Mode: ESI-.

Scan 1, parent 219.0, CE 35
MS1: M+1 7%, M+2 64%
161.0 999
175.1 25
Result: The ion is C8H5Cl2O3-. This scan alone may not settle the call. Observed at 29.5 min.

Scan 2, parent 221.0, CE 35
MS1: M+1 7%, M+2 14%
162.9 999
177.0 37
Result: The ion is C8H5Cl2O3-. The selected precursor is its M+2 isotope peak. Observed at 29.5 min.

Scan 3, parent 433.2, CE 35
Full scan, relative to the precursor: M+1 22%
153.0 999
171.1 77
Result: Best ion formula, uncertain: C21H38O7P-. This scan alone may not settle the call. Observed at 29.5 min.

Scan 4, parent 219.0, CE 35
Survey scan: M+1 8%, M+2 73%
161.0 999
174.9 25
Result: Best ion formula, uncertain: C8H5Cl2O3-. Observed at 29.5 min.

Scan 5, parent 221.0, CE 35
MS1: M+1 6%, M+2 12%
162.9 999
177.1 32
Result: The ion is C8H5Cl2O3-. The selected precursor is its M+2 isotope peak. Observed at 29.5 min.

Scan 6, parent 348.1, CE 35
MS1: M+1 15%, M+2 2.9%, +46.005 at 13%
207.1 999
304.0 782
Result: Best ion formula, uncertain: C16H18N3O4S-. This scan alone may not settle the call. Observed at 29.6 min.

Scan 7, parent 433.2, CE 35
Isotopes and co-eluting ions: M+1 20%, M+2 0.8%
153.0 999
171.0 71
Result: Best ion formula, uncertain: C21H38O7P-. This scan alone may not settle the call. Observed at 29.6 min.

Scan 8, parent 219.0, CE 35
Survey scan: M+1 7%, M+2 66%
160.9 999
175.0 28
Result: Best ion formula, uncertain: C8H5Cl2O3-. Observed at 29.6 min.

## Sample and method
Listed for the study as a whole: Jatropha curcas, blank sample
MS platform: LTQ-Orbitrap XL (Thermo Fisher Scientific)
Sample metadata: isolate: KDRI2022_SE15_JC0001; organism: Jatropha curcas; tissue: fruit
Data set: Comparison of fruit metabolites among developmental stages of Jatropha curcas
